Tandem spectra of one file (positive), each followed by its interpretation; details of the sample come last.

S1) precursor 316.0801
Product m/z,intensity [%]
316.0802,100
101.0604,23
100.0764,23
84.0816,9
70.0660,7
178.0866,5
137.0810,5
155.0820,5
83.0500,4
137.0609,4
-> Small ions: 155.0820 C7H11N2O2+, 137.0609 C8H9O2+, 101.0604 C5H9O2+, 100.0764 C5H10NO+, 84.0816 C5H10N+, 83.0500 C5H7O+. Possible markers: 84.0816 (lysine or pipecolate immonium). Ranked ion formulas (unconfirmed): C9H19NO9P+ (score 0.30, explains 60%); C11H19KNO7+ (score 0.17, explains 60%). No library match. Eluted at 44 s.

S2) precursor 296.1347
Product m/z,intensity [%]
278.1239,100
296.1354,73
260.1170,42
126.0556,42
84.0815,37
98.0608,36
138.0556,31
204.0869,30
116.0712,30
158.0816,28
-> Best ion formula, uncertain: C11H22NO8+. Confidence 0.84. Eluted at 44 s.
Candidates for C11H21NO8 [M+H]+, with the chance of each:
  N-acetyl-beta-neuraminol, CC(=O)NC1C(O)CC(O)(CO)OC1C(O)C(O)CO: 0.04
  CC(=O)NC(C=O)C(OCC(O)CO)C(O)C(O)CO: 0.04
  OCC1OC(O)C(O)C(C(O)C2NCC(O)C2O)C1O: 0.04
  none of these: 0.88
Annotated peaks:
  84.0815 C5H10N+
  98.0608 C5H8NO+ (C6H14O7 lost)
  116.0712 C5H10NO2+ (C6H12O6 lost)
  126.0556 C6H8NO2+ (C5H14O6 lost)
  138.0556 C7H8NO2+ (C4H14O6 lost)
  158.0816 C7H12NO3+ (C4H10O5 lost)
  204.0869 C8H14NO5+ (C3H8O3 lost)
  296.1354 precursor

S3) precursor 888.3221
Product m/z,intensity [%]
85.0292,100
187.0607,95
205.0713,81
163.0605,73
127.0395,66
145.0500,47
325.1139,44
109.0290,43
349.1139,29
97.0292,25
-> Likely formula C32H54O27 ([M+NH4]+, ion C32H58NO27+). Confidence 0.86. Eluted at 44 s.
Annotated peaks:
  85.0292 C4H5O2+
  97.0292 C5H5O2+
  109.0290 C6H5O2+
  127.0395 C6H7O3+
  145.0500 C6H9O4+
  163.0605 C6H11O5+
  187.0607 C8H11O5+
  205.0713 C8H13O6+
  325.1139 C12H21O10+
  349.1139 C14H21O10+

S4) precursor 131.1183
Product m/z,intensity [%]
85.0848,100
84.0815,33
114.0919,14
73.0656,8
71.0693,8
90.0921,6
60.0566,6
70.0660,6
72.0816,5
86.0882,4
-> Ion formula C6H15N2O+; adduct and structure open. Much of the strong signal is not assigned to this ion. Eluted at 44 s.

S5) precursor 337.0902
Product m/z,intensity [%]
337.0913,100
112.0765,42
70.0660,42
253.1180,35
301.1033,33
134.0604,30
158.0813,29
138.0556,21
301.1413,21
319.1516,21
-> Small ions: 138.0556 C7H8NO2+, 134.0604 C8H8NO+, 112.0765 C6H10NO+. Formula: undetermined. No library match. Eluted at 45 s.

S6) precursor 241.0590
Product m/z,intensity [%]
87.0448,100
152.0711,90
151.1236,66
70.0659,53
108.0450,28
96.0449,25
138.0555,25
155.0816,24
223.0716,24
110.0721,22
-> Likely formula C8H14N2O4 ([M+K]+, ion C8H14KN2O4+). Class: Carboxylic acids and derivatives. Another ion of the same compound would help confirm this. Confidence 0.88. Eluted at 45 s.
Annotated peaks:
  70.0659 C4H8N+ (C4H6KNO4 lost)
  87.0448 C4H7O2+ (C4H7KN2O2 lost)
  96.0449 C5H6NO+ (C3H8KNO3 lost)
  108.0450 C6H6NO+ (C2H8KNO3 lost)
  138.0555 C7H8NO2+ (CH6KNO2 lost)
  152.0711 C8H10NO2+ (H4KNO2 lost)
  155.0816 C7H11N2O2+ (CH3KO2 lost)

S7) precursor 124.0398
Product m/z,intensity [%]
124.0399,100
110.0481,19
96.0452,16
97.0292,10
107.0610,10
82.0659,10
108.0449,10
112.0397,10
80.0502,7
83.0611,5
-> Best ion formula, uncertain: C6H6NO2+. Eluted at 45 s.

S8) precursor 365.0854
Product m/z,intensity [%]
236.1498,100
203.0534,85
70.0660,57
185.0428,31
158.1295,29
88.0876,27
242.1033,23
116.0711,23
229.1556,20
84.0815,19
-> Small ions: 158.1295 C7H16N3O+, 116.0711 C5H10NO2+, 88.0876 C3H10N3+, 84.0815 C5H10N+. Possible markers: 84.0815 (lysine or pipecolate immonium). Formula: undetermined. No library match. Eluted at 45 s.

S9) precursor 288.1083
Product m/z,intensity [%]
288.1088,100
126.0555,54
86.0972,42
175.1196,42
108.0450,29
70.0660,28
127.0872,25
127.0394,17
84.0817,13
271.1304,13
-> Likely formula C12H17NO7 ([M+H]+, ion C12H18NO7+). Confidence 0.79. Eluted at 45 s.
Annotated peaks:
  70.0660 C4H8N+
  84.0817 C5H10N+
  86.0972 C5H12N+
  108.0450 C6H6NO+ (C6H12O6 lost)
  126.0555 C6H8NO2+ (C6H10O5 lost)
  127.0394 C6H7O3+ (C6H11NO4 lost)
  288.1088 precursor

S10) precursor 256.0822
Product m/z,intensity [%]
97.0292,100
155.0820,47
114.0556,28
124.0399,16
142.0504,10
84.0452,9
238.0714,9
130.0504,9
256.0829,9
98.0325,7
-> Ion formula C11H14NO6+; adduct and structure open. A better scan would help confirm this. Confidence 0.97. Eluted at 46 s.
Annotated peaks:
  84.0452 C4H6NO+ (C7H8O5 lost)
  97.0292 C5H5O2+ (C6H9NO4 lost)
  114.0556 C5H8NO2+ (C6H6O4 lost)
  124.0399 C6H6NO2+ (C5H8O4 lost)
  130.0504 C5H8NO3+ (C6H6O3 lost)
  142.0504 C6H8NO3+ (C5H6O3 lost)
  238.0714 C11H12NO5+ (H2O lost)
  256.0829 precursor

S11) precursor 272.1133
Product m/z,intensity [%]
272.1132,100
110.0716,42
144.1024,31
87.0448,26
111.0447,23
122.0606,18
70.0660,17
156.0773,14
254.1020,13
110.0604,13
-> Likely formula C12H17NO6 ([M+H]+, ion C12H18NO6+). A better scan would help confirm this. Confidence 0.70. Eluted at 46 s.
Annotated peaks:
  70.0660 C4H8N+
  87.0448 C4H7O2+ (C8H11NO4 lost)
  110.0604 C6H8NO+ (C6H10O5 lost)
  111.0447 C6H7O2+ (C6H11NO4 lost)
  122.0606 C7H8NO+ (C5H10O5 lost)
  144.1024 C7H14NO2+ (C5H4O4 lost)
  272.1132 precursor

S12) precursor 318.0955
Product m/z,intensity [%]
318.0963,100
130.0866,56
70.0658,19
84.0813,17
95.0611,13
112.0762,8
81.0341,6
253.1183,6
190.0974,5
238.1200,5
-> Likely formula C11H21NO7 ([M+K]+, ion C11H21KNO7+). Class: Carboxylic acids and derivatives. Another ion of the same compound would help confirm this. Confidence 0.90. Eluted at 47 s.
Annotated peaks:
  70.0658 C4H8N+
  81.0341 C5H5O+
  84.0813 C5H10N+
  112.0762 C6H10NO+
  130.0866 C6H12NO2+ (C5H9KO5 lost)
  318.0963 precursor

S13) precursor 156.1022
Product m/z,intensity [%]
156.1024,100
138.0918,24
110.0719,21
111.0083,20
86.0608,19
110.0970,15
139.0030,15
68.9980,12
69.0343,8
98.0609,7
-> Likely formula C8H13NO2 ([M+H]+, ion C8H14NO2+). Confidence 0.81. Eluted at 47 s.
Annotated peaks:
  68.9980 C3HO2+ (C5H13N lost)
  69.0343 C4H5O+ (C4H9NO lost)
  86.0608 C4H8NO+ (C4H6O lost)
  98.0609 C5H8NO+ (C3H6O lost)
  110.0970 C7H12N+ (CH2O2 lost)
  138.0918 C8H12NO+ (H2O lost)
  156.1024 precursor

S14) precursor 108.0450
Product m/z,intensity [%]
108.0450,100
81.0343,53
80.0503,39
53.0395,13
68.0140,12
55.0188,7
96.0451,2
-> Best ion formula, uncertain: C6H6NO+. Confidence 0.86. Eluted at 47 s.
Candidates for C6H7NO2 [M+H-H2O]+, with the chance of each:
  3-amino-4-hydroxycyclohexa-2,5-dien-1-one, NC1=CC(=O)C=CC1O: 0.17
  6-(hydroxymethyl)pyridin-3-ol, OCc1ccc(O)cn1: 0.07
  2-(hydroxymethyl)-3H-pyridin-4-one, O=C1C=CN=C(CO)C1: 0.05
  none of these: 0.71
Annotated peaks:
  53.0395 C4H5+ (C2HNO lost)
  55.0188 C3H3O+ (C3H3N lost)
  68.0140 C3H2NO+ (C3H4 lost)
  80.0503 C5H6N+ (CO lost)
  81.0343 C5H5O+ (HCN lost)
  108.0450 precursor

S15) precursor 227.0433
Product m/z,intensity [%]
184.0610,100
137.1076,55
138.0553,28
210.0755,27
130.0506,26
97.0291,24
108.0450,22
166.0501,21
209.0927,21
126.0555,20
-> Small ions: 130.0506 C5H8NO3+, 108.0450 C6H6NO+, 97.0291 C5H5O2+. Formula: undetermined. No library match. Eluted at 47 s.

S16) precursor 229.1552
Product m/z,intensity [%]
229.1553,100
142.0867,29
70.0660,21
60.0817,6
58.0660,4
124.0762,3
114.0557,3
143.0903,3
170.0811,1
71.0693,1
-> [M]+ of C11H21N2O3, probably Tmap, CC(C(=O)N1CCCC1C(=O)[O-])[N+](C)(C)C. Class: Carboxylic acids and derivatives. Confidence 0.71. Eluted at 48 s.
Candidates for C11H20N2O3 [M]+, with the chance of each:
  Tmap, CC(C(=O)N1CCCC1C(=O)[O-])[N+](C)(C)C: 0.71
  none of these: 0.29
Annotated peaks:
  58.0660 C3H8N+ (C8H13NO3 lost)
  60.0817 C3H10N+ protonated trimethylamine
  70.0660 C4H8N+ pyrrolinium (proline/pyrrolidine immonium)
  114.0557 C5H8NO2+ (C6H13NO lost)
  124.0762 C7H10NO+ (C4H11NO2 lost)
  142.0867 C7H12NO2+ (C4H9NO lost)
  170.0811 C8H12NO3+ (C3H9N lost)
  229.1553 precursor

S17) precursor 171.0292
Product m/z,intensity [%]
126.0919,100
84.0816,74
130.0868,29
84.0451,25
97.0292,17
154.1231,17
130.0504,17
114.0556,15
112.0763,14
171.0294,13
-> Precursor loses C2H2O3 to 97.0292. Small ions: 97.0292 C5H5O2+. Formula: undetermined. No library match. Eluted at 48 s.

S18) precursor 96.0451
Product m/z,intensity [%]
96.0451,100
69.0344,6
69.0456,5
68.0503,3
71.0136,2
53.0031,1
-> Precursor loses HCN to 69.0344, CO to 68.0503. Formula: undetermined. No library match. Eluted at 49 s.

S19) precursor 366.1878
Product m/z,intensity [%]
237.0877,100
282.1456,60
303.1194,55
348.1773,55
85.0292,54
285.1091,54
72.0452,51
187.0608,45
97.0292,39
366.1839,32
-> Best ion formula, uncertain: C14H28N3O8+. Confidence 0.61. Eluted at 49 s.
Annotated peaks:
  72.0452 C3H6NO+
  85.0292 C4H5O2+
  97.0292 C5H5O2+
  187.0608 C8H11O5+ (C6H17N3O3 lost)
  237.0877 C11H13N2O4+ (C3H15NO4 lost)
  282.1456 C13H20N3O4+ (CH8O4 lost)
  285.1091 C12H17N2O6+ (C2H11NO2 lost)
  303.1194 C12H19N2O7+ (C2H9NO lost)

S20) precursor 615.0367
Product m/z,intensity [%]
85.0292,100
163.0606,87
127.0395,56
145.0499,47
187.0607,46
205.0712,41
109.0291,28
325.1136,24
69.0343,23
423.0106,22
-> Small ions: 127.0395 C6H7O3+, 109.0291 C6H5O2+, 85.0292 C4H5O2+, 69.0343 C4H5O+. Formula: undetermined. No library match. Eluted at 49 s.

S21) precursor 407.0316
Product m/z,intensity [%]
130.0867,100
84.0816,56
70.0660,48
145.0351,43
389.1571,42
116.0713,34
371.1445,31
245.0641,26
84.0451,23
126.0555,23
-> Small ions: 130.0867 C6H12NO2+, 126.0555 C6H8NO2+, 116.0713 C5H10NO2+, 84.0816 C5H10N+, 84.0451 C4H6NO+. Possible markers: 84.0816 (lysine or pipecolate immonium), 84.0451 (glutamate or glutamine fragment). Formula: undetermined. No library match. Eluted at 49 s.

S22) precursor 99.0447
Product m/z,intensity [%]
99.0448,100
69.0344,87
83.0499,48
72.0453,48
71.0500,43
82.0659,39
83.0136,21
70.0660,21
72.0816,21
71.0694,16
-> Precursor loses CO to 71.0500, CH2O to 69.0344. Small ions: 83.0499 C5H7O+, 83.0136 C4H3O2+. Formula: undetermined. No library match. Eluted at 50 s.

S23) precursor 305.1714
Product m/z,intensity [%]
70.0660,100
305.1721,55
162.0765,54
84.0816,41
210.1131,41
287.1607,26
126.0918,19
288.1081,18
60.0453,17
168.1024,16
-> Best ion formula, uncertain: C13H25N2O6+. Confidence 0.79. Eluted at 50 s.
Annotated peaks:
  60.0453 C2H6NO+
  70.0660 C4H8N+
  84.0816 C5H10N+
  126.0918 C7H12NO+ (C6H13NO5 lost)
  162.0765 C6H12NO4+ (C7H13NO2 lost)
  168.1024 C9H14NO2+ (C4H11NO4 lost)
  210.1131 C11H16NO3+ (C2H9NO3 lost)
  287.1607 C13H23N2O5+ (H2O lost)
  305.1721 precursor

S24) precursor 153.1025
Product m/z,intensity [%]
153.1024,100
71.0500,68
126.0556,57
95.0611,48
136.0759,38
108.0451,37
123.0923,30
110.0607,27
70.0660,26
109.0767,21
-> Best ion formula, uncertain: C8H13N2O+. Confidence 0.79. Eluted at 50 s.
Annotated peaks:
  70.0660 C4H8N+ (C4H5NO lost)
  71.0500 C4H7O+ (C4H6N2 lost)
  95.0611 C5H7N2+ (C3H6O lost)
  108.0451 C6H6NO+ (C2H7N lost)
  109.0767 C6H9N2+ (C2H4O lost)
  110.0607 C6H8NO+ (C2H5N lost)
  123.0923 C7H11N2+ (CH2O lost)
  136.0759 C8H10NO+ (NH3 lost)
  153.1024 precursor

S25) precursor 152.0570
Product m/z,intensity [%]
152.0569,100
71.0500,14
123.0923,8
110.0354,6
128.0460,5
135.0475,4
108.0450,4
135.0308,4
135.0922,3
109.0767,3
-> Ion formula C5H6N5O+; adduct and structure open. Eluted at 50 s.

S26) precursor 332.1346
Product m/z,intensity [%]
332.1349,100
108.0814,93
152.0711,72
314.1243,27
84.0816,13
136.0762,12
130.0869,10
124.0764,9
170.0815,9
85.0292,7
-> [M+H]+ of C14H21NO8; a weak lead is Pyridoxine + O-Hex, Cc1ncc(COC2OC(CO)C(O)C(O)C2O)c(CO)c1O or something close to it. Class: Pyridines and derivatives. Confidence 0.67. Eluted at 51 s.
Candidates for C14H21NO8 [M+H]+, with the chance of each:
  Pyridoxine + O-Hex, Cc1ncc(COC2OC(CO)C(O)C(O)C2O)c(CO)c1O: 0.24
  Cc1ncc(COCC2OC(O)C(O)C(O)C2O)c(CO)c1O: 0.06
  Cc1ncc(COC2(CO)OC(CO)C(O)C2O)c(CO)c1O: 0.04
  none of these: 0.66
Annotated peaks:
  84.0816 C5H10N+
  85.0292 C4H5O2+
  108.0814 C7H10N+
  124.0764 C7H10NO+
  130.0869 C6H12NO2+
  136.0762 C8H10NO+ (C6H12O7 lost)
  152.0711 C8H10NO2+ (C6H12O6 lost)
  170.0815 C8H12NO3+ (C6H10O5 lost)
  314.1243 C14H20NO7+ (H2O lost)
  332.1349 precursor

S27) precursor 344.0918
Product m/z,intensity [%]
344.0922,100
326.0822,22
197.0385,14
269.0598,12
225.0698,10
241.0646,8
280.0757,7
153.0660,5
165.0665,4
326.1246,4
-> Likely formula C13H17N3O6S ([M+H]+, ion C13H18N3O6S+). Confidence 0.71. Eluted at 51 s.
Annotated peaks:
  153.0660 C7H9N2O2+ (C6H9NO4S lost)
  165.0665 C8H9N2O2+ (C5H9NO4S lost)
  197.0385 C8H9N2O2S+ (C5H9NO4 lost)
  225.0698 C10H13N2O2S+ (C3H5NO4 lost)
  241.0646 C10H13N2O3S+ (C3H5NO3 lost)
  269.0598 C11H13N2O4S+ (C2H5NO2 lost)
  280.0757 C12H14N3O3S+ (CH2O2 + H2O lost)
  326.0822 C13H16N3O5S+ (H2O lost)
  344.0922 precursor

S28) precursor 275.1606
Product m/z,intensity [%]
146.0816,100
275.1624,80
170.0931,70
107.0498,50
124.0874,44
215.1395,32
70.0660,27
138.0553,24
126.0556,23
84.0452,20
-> Precursor loses C2H4O2 to 215.1395. Small ions: 146.0816 C6H12NO3+, 126.0556 C6H8NO2+, 124.0874 C6H10N3+, 107.0498 C7H7O+, 84.0452 C4H6NO+. Possible markers: 84.0452 (glutamate or glutamine fragment). Formula: undetermined. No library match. Eluted at 51 s.

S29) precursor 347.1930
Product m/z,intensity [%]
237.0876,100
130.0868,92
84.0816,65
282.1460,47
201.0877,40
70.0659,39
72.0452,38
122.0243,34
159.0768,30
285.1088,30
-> Small ions: 159.0768 C6H11N2O3+, 130.0868 C6H12NO2+, 84.0816 C5H10N+, 72.0452 C3H6NO+, 70.0659 C4H8N+. Possible markers: 84.0816 (lysine or pipecolate immonium), 70.0659 (proline immonium). Formula: undetermined. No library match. Eluted at 51 s.

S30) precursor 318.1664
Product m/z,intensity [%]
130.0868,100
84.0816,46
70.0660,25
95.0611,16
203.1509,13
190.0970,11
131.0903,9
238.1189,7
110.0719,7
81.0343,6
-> Best ion formula, uncertain: C13H24N3O6+. Confidence 0.65. Eluted at 51 s.
Annotated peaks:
  70.0660 C4H8N+
  81.0343 C5H5O+
  84.0816 C5H10N+
  95.0611 C5H7N2+
  110.0719 C5H8N3+
  130.0868 C6H12NO2+ (C7H12N2O4 lost)

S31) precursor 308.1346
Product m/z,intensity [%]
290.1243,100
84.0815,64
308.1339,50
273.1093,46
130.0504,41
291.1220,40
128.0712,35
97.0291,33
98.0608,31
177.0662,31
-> Best ion formula, uncertain: C12H22NO8+. Confidence 0.82. Eluted at 51 s.
Annotated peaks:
  84.0815 C5H10N+
  97.0291 C5H5O2+
  98.0608 C5H8NO+
  128.0712 C6H10NO2+ (C6H12O6 lost)
  130.0504 C5H8NO3+ (C7H14O5 lost)
  290.1243 C12H20NO7+ (H2O lost)
  308.1339 precursor

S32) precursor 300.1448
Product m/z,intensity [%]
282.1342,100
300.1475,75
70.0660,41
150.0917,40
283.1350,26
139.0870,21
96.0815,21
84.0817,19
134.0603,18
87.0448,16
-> Likely formula C14H21NO6 ([M+H]+, ion C14H22NO6+). Confidence 0.88. Eluted at 52 s.
Annotated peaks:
  70.0660 C4H8N+
  84.0817 C5H10N+
  87.0448 C4H7O2+
  96.0815 C6H10N+
  134.0603 C8H8NO+ (C6H14O5 lost)
  150.0917 C9H12NO+ (C5H10O5 lost)
  282.1342 C14H20NO5+ (H2O lost)
  300.1475 precursor

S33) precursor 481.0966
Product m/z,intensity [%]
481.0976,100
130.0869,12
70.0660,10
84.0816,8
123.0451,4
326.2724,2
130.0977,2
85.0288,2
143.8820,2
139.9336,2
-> Small ions: 130.0977 C5H12N3O+, 130.0869 C6H12NO2+, 123.0451 C7H7O2+, 85.0288 C4H5O2+, 84.0816 C5H10N+, 70.0660 C4H8N+. Possible markers: 84.0816 (lysine or pipecolate immonium), 70.0660 (proline immonium). Formula: undetermined. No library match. Eluted at 53 s.

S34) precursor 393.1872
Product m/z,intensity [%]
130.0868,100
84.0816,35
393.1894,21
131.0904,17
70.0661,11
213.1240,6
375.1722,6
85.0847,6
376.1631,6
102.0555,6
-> Ranked ion formulas (unconfirmed): C16H29N2O9+ (score 0.79, explains 58%). Under C16H29N2O9+: peaks explained: 376.1631 C16H26NO9+, 213.1240 C10H17N2O3+, 130.0868 C6H12NO2+, 102.0555 C4H8NO2+, 84.0816 C5H10N+, 70.0661 C4H8N+. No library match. Eluted at 53 s.

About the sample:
Organism or sample type: Cyrtopodium glutiniferum
Mass spectrometer: Q Exactive Plus
Preparation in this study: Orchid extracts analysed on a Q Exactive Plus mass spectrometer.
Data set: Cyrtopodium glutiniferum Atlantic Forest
